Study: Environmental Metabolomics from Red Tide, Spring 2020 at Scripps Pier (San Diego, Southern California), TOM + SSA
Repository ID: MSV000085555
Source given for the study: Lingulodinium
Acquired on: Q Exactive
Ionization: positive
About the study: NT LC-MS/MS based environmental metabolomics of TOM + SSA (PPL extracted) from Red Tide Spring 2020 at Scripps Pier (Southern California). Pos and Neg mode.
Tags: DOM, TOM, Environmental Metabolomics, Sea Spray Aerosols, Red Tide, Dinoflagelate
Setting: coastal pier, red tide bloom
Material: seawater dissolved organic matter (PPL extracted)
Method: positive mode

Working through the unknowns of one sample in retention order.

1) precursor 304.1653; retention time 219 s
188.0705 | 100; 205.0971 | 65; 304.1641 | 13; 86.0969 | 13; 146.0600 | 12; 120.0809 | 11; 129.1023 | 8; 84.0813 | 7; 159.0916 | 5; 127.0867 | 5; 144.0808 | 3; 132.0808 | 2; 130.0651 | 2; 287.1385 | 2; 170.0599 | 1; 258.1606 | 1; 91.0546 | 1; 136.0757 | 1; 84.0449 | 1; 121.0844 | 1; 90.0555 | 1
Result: Tentatively Val-trp, CC(C)C(N)C(=O)NC(Cc1c[nH]c2ccccc12)C(=O)O or a related isomer (C16H21N3O3, [M+H]+). Class: Carboxylic acids and derivatives.
Structure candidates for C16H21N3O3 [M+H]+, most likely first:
- Val-trp, CC(C)C(N)C(=O)NC(Cc1c[nH]c2ccccc12)C(=O)O 0.63
- 2-(2-aminopentanoylamino)-3-(1H-indol-3-yl)propanoic acid, CCCC(N)C(=O)NC(Cc1c[nH]c2ccccc12)C(=O)O 0.05
- NCCCCC(=O)NC(Cc1c[nH]c2ccccc12)C(=O)O (in silico) 0.03
- none of these 0.29
Peaks:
- m/z 304.1641 precursor
- m/z 205.0971 C11H13N2O2+
- m/z 188.0705 C11H10NO2+
- m/z 159.0916 C10H11N2+
- m/z 146.0600 C9H8NO+
- m/z 129.1023 C6H13N2O+
- m/z 127.0867 C6H11N2O+
- m/z 120.0809 C8H10N+
- m/z 86.0969 C5H12N+
- m/z 84.0813 C5H10N+

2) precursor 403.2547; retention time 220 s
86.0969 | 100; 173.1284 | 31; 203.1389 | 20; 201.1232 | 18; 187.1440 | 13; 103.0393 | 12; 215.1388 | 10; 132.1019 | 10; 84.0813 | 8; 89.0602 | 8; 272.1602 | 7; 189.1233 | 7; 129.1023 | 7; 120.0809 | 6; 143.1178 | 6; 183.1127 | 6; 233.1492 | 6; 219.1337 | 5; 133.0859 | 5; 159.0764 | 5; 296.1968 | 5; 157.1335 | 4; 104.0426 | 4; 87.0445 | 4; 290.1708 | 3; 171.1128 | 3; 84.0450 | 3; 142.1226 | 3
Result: Ion formula probably C18H35N4O6+.
Peaks:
- m/z 296.1968 C15H26N3O3+
- m/z 272.1602 C12H22N3O4+
- m/z 233.1492 C10H21N2O4+
- m/z 219.1337 C9H19N2O4+
- m/z 215.1388 C10H19N2O3+
- m/z 203.1389 C9H19N2O3+
- m/z 201.1232 C9H17N2O3+
- m/z 189.1233 C8H17N2O3+
- m/z 187.1440 C9H19N2O2+
- m/z 183.1127 C9H15N2O2+
- m/z 173.1284 C8H17N2O2+
- m/z 159.0764 C6H11N2O3+
- m/z 157.1335 C8H17N2O+
- m/z 143.1178 C7H15N2O+
- m/z 133.0859 C6H13O3+
- m/z 132.1019 C6H14NO2+
- m/z 129.1023 C6H13N2O+
- m/z 120.0809 C8H10N+
- m/z 103.0393 C4H7O3+
- m/z 89.0602 C4H9O2+
- m/z 86.0969 C5H12N+
- m/z 84.0813 C5H10N+

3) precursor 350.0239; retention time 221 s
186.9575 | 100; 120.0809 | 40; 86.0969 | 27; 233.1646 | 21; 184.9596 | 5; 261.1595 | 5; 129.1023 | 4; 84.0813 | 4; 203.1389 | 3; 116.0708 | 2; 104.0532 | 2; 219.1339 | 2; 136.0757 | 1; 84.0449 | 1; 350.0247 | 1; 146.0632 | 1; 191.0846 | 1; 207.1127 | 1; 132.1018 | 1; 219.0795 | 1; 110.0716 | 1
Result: Fragments with one fitting formula: 120.0809 C8H10N+, 86.0969 C5H12N+. Often a marker: 120.0809 (phenylalanine immonium), 86.0969 (leucine or isoleucine immonium); isomers are possible.

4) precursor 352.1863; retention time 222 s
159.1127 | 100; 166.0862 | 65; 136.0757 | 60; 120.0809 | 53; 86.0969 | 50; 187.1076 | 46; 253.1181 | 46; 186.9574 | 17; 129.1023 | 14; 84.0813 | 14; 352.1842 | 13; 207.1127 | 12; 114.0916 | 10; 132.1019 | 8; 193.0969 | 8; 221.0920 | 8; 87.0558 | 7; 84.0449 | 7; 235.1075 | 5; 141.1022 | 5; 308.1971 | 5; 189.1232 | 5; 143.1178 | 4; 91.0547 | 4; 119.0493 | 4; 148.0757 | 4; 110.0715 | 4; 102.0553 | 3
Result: Tentatively Val-Ser-Phe, CC(C)C(N)C(=O)NC(CO)C(=O)NC(Cc1ccccc1)C(=O)O or a related isomer (C17H25N3O5, [M+H]+). Class: Polypeptides.
Structure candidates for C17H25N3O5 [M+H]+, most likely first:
- Val-Ser-Phe, CC(C)C(N)C(=O)NC(CO)C(=O)NC(Cc1ccccc1)C(=O)O 0.62
- Ser-Val-Phe, CC(C)C(NC(=O)C(N)CO)C(=O)NC(Cc1ccccc1)C(=O)O 0.03
- none of these 0.35
Peaks:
- m/z 352.1842 precursor
- m/z 308.1971 C16H26N3O3+
- m/z 253.1181 C12H17N2O4+
- m/z 235.1075 C12H15N2O3+
- m/z 221.0920 C11H13N2O3+
- m/z 207.1127 C11H15N2O2+
- m/z 193.0969 C10H13N2O2+
- m/z 189.1232 C8H17N2O3+
- m/z 187.1076 C8H15N2O3+
- m/z 166.0862 C9H12NO2+
- m/z 159.1127 C7H15N2O2+
- m/z 143.1178 C7H15N2O+
- m/z 141.1022 C7H13N2O+
- m/z 136.0757 C8H10NO+
- m/z 132.1019 C6H14NO2+
- m/z 129.1023 C6H13N2O+
- m/z 120.0809 C8H10N+
- m/z 114.0916 C6H12NO+
- m/z 91.0547 C7H7+
- m/z 87.0558 C3H7N2O+
- m/z 86.0969 C5H12N+
- m/z 84.0813 C5H10N+
- m/z 84.0449 C4H6NO+

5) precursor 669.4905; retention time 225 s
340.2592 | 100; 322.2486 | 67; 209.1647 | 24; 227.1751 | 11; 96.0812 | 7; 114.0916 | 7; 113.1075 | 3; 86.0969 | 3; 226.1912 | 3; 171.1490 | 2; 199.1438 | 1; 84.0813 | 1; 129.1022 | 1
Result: Fragments with one fitting formula: 114.0916 C6H12NO+, 96.0812 C6H10N+.

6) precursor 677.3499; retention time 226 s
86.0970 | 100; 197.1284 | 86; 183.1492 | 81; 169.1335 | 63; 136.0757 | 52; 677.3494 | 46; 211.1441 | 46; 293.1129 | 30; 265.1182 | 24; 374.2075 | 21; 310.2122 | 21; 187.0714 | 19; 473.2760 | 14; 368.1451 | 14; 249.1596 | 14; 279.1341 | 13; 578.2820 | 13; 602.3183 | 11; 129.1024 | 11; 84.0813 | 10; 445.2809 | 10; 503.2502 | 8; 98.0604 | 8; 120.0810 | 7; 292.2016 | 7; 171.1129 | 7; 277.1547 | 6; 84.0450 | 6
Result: Precursor loses C2H5NO2 to 602.3183. Fragments with one fitting formula: 171.1129 C8H15N2O2+, 169.1335 C9H17N2O+, 136.0757 C8H10NO+, 129.1024 C6H13N2O+, 120.0810 C8H10N+, 98.0604 C5H8NO+, 86.0970 C5H12N+, 84.0813 C5H10N+, 84.0450 C4H6NO+. Often a marker: 136.0757 (tyrosine immonium), 86.0970 (leucine or isoleucine immonium); isomers are possible. Ranked ion formulas (unconfirmed): C32H49N6O10+ 0.09.

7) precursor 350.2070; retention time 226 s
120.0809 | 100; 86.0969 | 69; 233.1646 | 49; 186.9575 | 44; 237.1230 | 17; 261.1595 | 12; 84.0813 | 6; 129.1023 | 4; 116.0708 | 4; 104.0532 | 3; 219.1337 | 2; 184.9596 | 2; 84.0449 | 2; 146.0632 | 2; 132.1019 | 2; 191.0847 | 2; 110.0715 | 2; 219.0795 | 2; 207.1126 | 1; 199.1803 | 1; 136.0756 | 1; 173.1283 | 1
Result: Tentatively Phe-Ile-Ala, CCC(C)C(NC(=O)C(N)Cc1ccccc1)C(=O)NC(C)C(=O)O or a related isomer (C18H27N3O4, [M+H]+). Class: Polypeptides.
Structure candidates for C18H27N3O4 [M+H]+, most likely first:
- Phe-Ile-Ala, CCC(C)C(NC(=O)C(N)Cc1ccccc1)C(=O)NC(C)C(=O)O 0.06
- Leu-Phe-Ala, CC(C)CC(N)C(=O)NC(Cc1ccccc1)C(=O)NC(C)C(=O)O 0.06
- Ile-Phe-Ala, CCC(C)C(N)C(=O)NC(Cc1ccccc1)C(=O)NC(C)C(=O)O 0.04
- Phe-Ala-Ile, CCC(C)C(NC(=O)C(C)NC(=O)C(N)Cc1ccccc1)C(=O)O 0.03
- none of these 0.81
Peaks:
- m/z 261.1595 C15H21N2O2+
- m/z 237.1230 C12H17N2O3+
- m/z 233.1646 C14H21N2O+
- m/z 129.1023 C6H13N2O+
- m/z 120.0809 C8H10N+
- m/z 86.0969 C5H12N+
- m/z 84.0813 C5H10N+

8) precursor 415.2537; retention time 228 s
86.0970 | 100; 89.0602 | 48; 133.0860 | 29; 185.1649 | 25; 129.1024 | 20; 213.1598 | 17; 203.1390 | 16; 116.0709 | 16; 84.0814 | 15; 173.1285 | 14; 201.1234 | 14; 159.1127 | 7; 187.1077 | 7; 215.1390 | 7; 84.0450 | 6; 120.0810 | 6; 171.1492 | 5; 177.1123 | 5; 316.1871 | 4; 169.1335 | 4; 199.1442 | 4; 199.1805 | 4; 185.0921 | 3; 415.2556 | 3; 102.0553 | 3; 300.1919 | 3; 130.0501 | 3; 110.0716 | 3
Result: Fragments with one fitting formula: 173.1285 C8H17N2O2+, 159.1127 C7H15N2O2+, 133.0860 C6H13O3+, 129.1024 C6H13N2O+, 120.0810 C8H10N+, 116.0709 C5H10NO2+, 89.0602 C4H9O2+, 86.0970 C5H12N+, 84.0814 C5H10N+, 84.0450 C4H6NO+. Often a marker: 133.0860 (polyethylene glycol unit), 89.0602 (polyethylene glycol unit), 86.0970 (leucine or isoleucine immonium); isomers are possible.
